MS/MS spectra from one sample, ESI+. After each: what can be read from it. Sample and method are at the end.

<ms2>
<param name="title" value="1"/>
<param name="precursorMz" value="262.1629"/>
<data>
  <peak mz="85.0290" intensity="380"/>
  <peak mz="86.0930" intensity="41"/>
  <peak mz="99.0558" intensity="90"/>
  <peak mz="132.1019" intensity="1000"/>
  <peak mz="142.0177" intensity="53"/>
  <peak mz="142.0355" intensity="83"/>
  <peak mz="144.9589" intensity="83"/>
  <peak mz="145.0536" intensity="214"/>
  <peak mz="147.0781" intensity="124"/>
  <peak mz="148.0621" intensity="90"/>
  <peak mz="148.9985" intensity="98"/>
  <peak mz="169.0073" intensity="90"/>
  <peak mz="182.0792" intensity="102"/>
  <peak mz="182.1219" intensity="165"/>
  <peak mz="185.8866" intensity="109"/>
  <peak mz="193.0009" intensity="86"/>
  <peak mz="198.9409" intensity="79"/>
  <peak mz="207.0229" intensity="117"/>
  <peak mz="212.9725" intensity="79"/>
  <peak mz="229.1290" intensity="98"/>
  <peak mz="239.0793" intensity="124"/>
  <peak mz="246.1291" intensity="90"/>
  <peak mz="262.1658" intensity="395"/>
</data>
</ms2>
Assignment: Small ions: 99.0558 C4H7N2O+. Eluted at 0.5 min.

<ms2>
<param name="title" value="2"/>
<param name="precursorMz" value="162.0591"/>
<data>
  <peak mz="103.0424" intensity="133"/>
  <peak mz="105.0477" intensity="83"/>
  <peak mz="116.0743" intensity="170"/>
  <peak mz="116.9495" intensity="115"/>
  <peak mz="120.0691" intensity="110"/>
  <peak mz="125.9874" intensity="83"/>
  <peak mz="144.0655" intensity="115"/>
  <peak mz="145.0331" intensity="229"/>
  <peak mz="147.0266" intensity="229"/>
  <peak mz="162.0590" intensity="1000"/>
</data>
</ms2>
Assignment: Tentative composition C6H12NO2S+. Eluted at 0.6 min.

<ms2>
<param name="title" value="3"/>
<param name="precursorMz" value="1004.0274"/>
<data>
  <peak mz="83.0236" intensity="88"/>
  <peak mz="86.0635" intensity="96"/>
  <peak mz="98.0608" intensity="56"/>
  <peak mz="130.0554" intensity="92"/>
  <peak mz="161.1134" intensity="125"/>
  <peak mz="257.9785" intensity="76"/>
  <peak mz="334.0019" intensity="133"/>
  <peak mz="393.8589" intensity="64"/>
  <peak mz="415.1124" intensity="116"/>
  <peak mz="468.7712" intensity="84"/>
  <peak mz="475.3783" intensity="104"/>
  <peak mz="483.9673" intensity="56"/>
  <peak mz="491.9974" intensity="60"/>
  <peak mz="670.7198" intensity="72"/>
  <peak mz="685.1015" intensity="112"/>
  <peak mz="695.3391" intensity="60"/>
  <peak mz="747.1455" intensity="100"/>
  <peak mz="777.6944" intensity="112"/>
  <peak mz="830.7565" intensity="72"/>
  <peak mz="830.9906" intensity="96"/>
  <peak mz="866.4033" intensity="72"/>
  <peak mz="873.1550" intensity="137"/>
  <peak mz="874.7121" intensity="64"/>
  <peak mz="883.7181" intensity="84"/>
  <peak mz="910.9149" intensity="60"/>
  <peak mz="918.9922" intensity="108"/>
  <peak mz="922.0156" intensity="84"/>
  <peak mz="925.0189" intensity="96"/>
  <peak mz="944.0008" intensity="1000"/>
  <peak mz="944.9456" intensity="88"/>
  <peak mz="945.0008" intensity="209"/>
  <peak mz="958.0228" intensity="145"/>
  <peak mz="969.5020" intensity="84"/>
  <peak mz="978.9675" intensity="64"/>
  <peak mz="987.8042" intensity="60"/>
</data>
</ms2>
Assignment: Losses from the precursor: CH2O2 to 958.0228. Small ions: 83.0236 C3H3N2O+. Eluted at 2.2 min.

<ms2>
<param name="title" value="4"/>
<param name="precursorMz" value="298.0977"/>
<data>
  <peak mz="89.0637" intensity="37"/>
  <peak mz="95.0533" intensity="43"/>
  <peak mz="119.0315" intensity="32"/>
  <peak mz="122.8930" intensity="22"/>
  <peak mz="136.0626" intensity="1000" assignment="C5H6N5+"/>
  <peak mz="137.0649" intensity="162"/>
  <peak mz="149.0157" intensity="42"/>
  <peak mz="163.0318" intensity="53"/>
  <peak mz="178.0149" intensity="46"/>
  <peak mz="187.1439" intensity="38"/>
  <peak mz="214.9227" intensity="24"/>
  <peak mz="226.0762" intensity="66" assignment="C8H12N5OS+"/>
  <peak mz="236.7722" intensity="26"/>
  <peak mz="257.2499" intensity="24"/>
  <peak mz="262.9978" intensity="34"/>
  <peak mz="289.0454" intensity="42"/>
  <peak mz="298.0972" intensity="437" assignment="precursor"/>
</data>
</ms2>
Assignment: [M+H]+ of C11H15N5O3S; a weak lead is 5'-methylthioadenosine, CSCC1OC(n2cnc3c(N)ncnc32)C(O)C1O or something close to it. Eluted at 2.3 min.
Ranked candidates for C11H15N5O3S [M+H]+: 35% 5'-methylthioadenosine, CSCC1OC(n2cnc3c(N)ncnc32)C(O)C1O; 65% something else

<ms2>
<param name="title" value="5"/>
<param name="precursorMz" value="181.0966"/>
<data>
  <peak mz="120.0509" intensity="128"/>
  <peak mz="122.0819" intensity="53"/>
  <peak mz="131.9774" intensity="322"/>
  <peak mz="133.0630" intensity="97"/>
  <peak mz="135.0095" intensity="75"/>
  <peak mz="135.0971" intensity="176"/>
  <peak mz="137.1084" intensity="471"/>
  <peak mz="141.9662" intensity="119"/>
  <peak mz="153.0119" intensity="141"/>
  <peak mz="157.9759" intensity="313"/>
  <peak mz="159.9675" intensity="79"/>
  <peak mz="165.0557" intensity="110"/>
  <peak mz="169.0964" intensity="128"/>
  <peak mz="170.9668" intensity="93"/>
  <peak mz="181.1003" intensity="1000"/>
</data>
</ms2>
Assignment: Losses from the precursor: CO2 to 137.1084. Small ions: 137.1084 C8H13N2+, 122.0819 C4H12NO3+. Eluted at 3.7 min.

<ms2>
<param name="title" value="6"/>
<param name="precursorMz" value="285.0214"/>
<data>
  <peak mz="92.0486" intensity="170"/>
  <peak mz="93.0525" intensity="13"/>
  <peak mz="108.0454" intensity="182" assignment="C6H6NO+"/>
  <peak mz="109.0490" intensity="23"/>
  <peak mz="120.0555" intensity="17"/>
  <peak mz="126.0885" intensity="12"/>
  <peak mz="129.9582" intensity="15"/>
  <peak mz="130.0185" intensity="40"/>
  <peak mz="134.0143" intensity="11"/>
  <peak mz="146.0863" intensity="15"/>
  <peak mz="155.0165" intensity="14"/>
  <peak mz="156.0121" intensity="1000" assignment="C6H6NO2S+ (piece *S(=O)(=O)c1ccc(N)cc1)"/>
  <peak mz="157.0151" intensity="16"/>
  <peak mz="157.1279" intensity="15"/>
  <peak mz="157.9949" intensity="14"/>
  <peak mz="161.0242" intensity="15"/>
  <peak mz="164.0686" intensity="11"/>
  <peak mz="170.0708" intensity="16"/>
  <peak mz="171.1551" intensity="11"/>
  <peak mz="178.9171" intensity="10"/>
  <peak mz="193.9618" intensity="15"/>
  <peak mz="201.1180" intensity="11"/>
  <peak mz="219.0433" intensity="24"/>
  <peak mz="244.0621" intensity="11"/>
  <peak mz="257.2480" intensity="15"/>
  <peak mz="259.0451" intensity="16"/>
  <peak mz="261.2029" intensity="12"/>
  <peak mz="267.0097" intensity="11"/>
  <peak mz="283.0130" intensity="13"/>
  <peak mz="283.2583" intensity="11"/>
  <peak mz="285.0224" intensity="844" assignment="precursor"/>
</data>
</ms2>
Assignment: Likely Sulfachloropyridazine, Nc1ccc(S(=O)(=O)Nc2ccc(Cl)nn2)cc1 (C10H9ClN4O2S, [M+H]+). Likely class: Benzene and substituted derivatives. Eluted at 3.9 min.
Ranked candidates for C10H9ClN4O2S [M+H]+: 89% Sulfachloropyridazine, Nc1ccc(S(=O)(=O)Nc2ccc(Cl)nn2)cc1; 4% Sulfaclozine, Nc1ccc(S(=O)(=O)Nc2cncc(Cl)n2)cc1; 7% something else

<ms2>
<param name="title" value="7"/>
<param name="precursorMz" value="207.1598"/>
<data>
  <peak mz="99.0822" intensity="88"/>
  <peak mz="117.0921" intensity="212" assignment="C6H13O2+"/>
  <peak mz="125.9875" intensity="106"/>
  <peak mz="128.9886" intensity="57"/>
  <peak mz="131.1078" intensity="1000" assignment="C7H15O2+"/>
  <peak mz="170.0163" intensity="141"/>
  <peak mz="182.9564" intensity="92"/>
  <peak mz="188.0835" intensity="60"/>
  <peak mz="189.1537" intensity="67"/>
  <peak mz="207.1593" intensity="237" assignment="precursor"/>
</data>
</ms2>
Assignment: Tentative composition C10H23O4+. The call may need more than this one scan. Eluted at 4.1 min.
Ranked candidates for C10H22O4 [M+H]+: 11% COCC(C)OCC(C)OCC(C)O; 3% 3-[3-(3-methoxypropoxy)propoxy]propan-1-ol, COCCCOCCCOCCCO; 86% something else

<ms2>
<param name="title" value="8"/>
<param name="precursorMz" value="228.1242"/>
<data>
  <peak mz="84.0465" intensity="66"/>
  <peak mz="113.0851" intensity="24"/>
  <peak mz="114.0552" intensity="21"/>
  <peak mz="126.0561" intensity="61" assignment="C6H8NO2+"/>
  <peak mz="135.0320" intensity="62"/>
  <peak mz="139.1149" intensity="35"/>
  <peak mz="140.0699" intensity="24"/>
  <peak mz="140.1097" intensity="28"/>
  <peak mz="146.9603" intensity="22"/>
  <peak mz="159.9685" intensity="26"/>
  <peak mz="164.1145" intensity="29"/>
  <peak mz="164.9874" intensity="22"/>
  <peak mz="182.1178" intensity="1000" assignment="C10H16NO2+"/>
  <peak mz="182.9123" intensity="25"/>
  <peak mz="183.1240" intensity="109"/>
  <peak mz="195.0027" intensity="12"/>
  <peak mz="197.0359" intensity="19"/>
  <peak mz="203.0016" intensity="13"/>
  <peak mz="204.9660" intensity="20"/>
  <peak mz="206.9752" intensity="34"/>
  <peak mz="215.0459" intensity="35"/>
  <peak mz="228.1258" intensity="113" assignment="precursor"/>
</data>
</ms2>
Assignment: The ion is C11H18NO4+. A better scan would help confirm this. Eluted at 4.4 min.

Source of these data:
Source: Mus musculus
Instrument: maXis
Material: placenta
Treatment: saline control
Data set: CalTech murine model autism study
Accession: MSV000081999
